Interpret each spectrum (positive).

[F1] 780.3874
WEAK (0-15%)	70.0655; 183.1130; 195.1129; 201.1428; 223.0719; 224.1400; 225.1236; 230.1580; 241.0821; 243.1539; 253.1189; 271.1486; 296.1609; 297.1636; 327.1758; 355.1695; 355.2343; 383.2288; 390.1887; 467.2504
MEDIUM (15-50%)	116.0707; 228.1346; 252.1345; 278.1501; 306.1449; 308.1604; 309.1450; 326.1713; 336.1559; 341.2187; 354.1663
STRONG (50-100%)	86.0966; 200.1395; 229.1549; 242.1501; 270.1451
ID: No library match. Formula: undetermined. Low-mass fragments fit 116.0707 C5H10NO2+, 86.0966 C5H12N+, 70.0655 C4H8N+. Possible markers: 86.0966 (leucine or isoleucine immonium). tR 2.5 min.

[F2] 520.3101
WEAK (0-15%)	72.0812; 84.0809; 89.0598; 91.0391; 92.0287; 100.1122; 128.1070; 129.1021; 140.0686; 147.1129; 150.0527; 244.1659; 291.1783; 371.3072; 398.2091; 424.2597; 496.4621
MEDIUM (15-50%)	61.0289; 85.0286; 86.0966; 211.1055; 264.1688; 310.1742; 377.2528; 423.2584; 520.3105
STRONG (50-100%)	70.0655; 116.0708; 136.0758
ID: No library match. Formula: undetermined. Low-mass fragments fit 147.1129 C6H15N2O2+, 136.0758 C8H10NO+, 129.1021 C6H13N2O+, 128.1070 C7H14NO+, 116.0708 C5H10NO2+, 91.0391 C3H7O3+, 89.0598 C4H9O2+, 86.0966 C5H12N+, 85.0286 C4H5O2+, 84.0809 C5H10N+, 72.0812 C4H10N+, 70.0655 C4H8N+, 61.0289 C2H5O2+. Possible markers: 136.0758 (tyrosine immonium), 86.0966 (leucine or isoleucine immonium), 70.0655 (proline immonium). tR 2.5 min.

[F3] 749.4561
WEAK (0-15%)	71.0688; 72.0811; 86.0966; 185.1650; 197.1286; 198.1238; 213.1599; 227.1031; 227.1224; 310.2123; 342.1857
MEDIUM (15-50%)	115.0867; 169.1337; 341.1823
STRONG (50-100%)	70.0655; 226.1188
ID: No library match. Formula: undetermined. Low-mass fragments fit 169.1337 C9H17N2O+, 115.0867 C5H11N2O+, 86.0966 C5H12N+, 72.0811 C4H10N+, 70.0655 C4H8N+. Possible markers: 70.0655 (proline immonium). tR 2.5 min.

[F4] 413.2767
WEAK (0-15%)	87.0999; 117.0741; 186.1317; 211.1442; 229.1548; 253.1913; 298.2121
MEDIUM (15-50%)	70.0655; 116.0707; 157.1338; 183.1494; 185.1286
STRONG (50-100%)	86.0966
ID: Tentatively CCC(C)C(N)C(=O)NC(CC(C)C)C(=O)NC(C)C(=O)N1CCCC1C(=O)O or a related isomer (C20H36N4O5, [M+H]+). tR 2.6 min.
Peaks:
- 298.2121: C15H28N3O3+
- 253.1913: C14H25N2O2+
- 229.1548: C11H21N2O3+
- 211.1442: C11H19N2O2+
- 185.1286: C9H17N2O2+
- 183.1494: C10H19N2O+
- 157.1338: C8H17N2O+
- 116.0707: C5H10NO2+
- 86.0966: C5H12N+
- 70.0655: C4H8N+

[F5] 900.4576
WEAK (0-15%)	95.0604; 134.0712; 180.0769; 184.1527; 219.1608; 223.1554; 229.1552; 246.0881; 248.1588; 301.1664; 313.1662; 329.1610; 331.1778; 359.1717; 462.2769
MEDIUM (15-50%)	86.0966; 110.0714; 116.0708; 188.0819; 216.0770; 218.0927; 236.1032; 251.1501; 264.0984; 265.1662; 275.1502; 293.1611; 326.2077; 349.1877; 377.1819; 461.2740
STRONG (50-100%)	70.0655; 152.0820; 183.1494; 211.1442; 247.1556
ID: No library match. Formula: undetermined. Low-mass fragments fit 152.0820 C7H10N3O+, 134.0712 C7H8N3+, 116.0708 C5H10NO2+, 110.0714 C5H8N3+, 95.0604 C5H7N2+, 86.0966 C5H12N+, 70.0655 C4H8N+. Possible markers: 110.0714 (histidine immonium), 86.0966 (leucine or isoleucine immonium), 70.0655 (proline immonium). tR 2.6 min.

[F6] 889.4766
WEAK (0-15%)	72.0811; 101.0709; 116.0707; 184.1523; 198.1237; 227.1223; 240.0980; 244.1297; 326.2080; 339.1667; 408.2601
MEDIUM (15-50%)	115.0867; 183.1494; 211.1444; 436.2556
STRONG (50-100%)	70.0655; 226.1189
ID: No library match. Formula: undetermined. Low-mass fragments fit 116.0707 C5H10NO2+, 115.0867 C5H11N2O+, 72.0811 C4H10N+, 70.0655 C4H8N+. Possible markers: 70.0655 (proline immonium). tR 2.6 min.

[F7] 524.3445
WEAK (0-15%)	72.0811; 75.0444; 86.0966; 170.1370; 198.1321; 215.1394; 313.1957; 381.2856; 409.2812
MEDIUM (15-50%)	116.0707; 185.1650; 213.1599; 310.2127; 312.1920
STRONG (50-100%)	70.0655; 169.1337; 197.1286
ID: Tentatively CC(C)CC(NC(=O)C(N)C(C)C)C(=O)N1CCCC1C(=O)NC(C(=O)N1CCCC1C(=O)O)C(C)C or a related isomer (C26H45N5O6, [M+H]+). tR 2.5 min.
Peaks:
- 409.2812: C21H37N4O4+
- 312.1920: C15H26N3O4+
- 310.2127: C16H28N3O3+
- 213.1599: C11H21N2O2+
- 197.1286: C10H17N2O2+
- 185.1650: C10H21N2O+
- 169.1337: C9H17N2O+
- 116.0707: C5H10NO2+
- 86.0966: C5H12N+
- 72.0811: C4H10N+
- 70.0655: C4H8N+
Structure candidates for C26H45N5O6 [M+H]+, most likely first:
- 0.61 CC(C)CC(NC(=O)C(N)C(C)C)C(=O)N1CCCC1C(=O)NC(C(=O)N1CCCC1C(=O)O)C(C)C
- 0.03 CCC(C)C(NC(=O)C(N)C(C)C)C(=O)N1CCCC1C(=O)NC(C(=O)N1CCCC1C(=O)O)C(C)C (in silico)
- 0.36 something else

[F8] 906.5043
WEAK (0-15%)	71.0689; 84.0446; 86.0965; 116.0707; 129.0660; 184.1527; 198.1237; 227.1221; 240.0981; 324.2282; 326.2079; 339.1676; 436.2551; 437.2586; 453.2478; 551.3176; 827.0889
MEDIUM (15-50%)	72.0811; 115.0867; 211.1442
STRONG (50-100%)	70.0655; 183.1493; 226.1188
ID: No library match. Formula: undetermined. Low-mass fragments fit 129.0660 C5H9N2O2+, 116.0707 C5H10NO2+, 115.0867 C5H11N2O+, 86.0965 C5H12N+, 72.0811 C4H10N+, 70.0655 C4H8N+. Possible markers: 70.0655 (proline immonium). tR 2.6 min.

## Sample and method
Species: Homo sapiens
MS platform: Q Exactive
Material: human milk
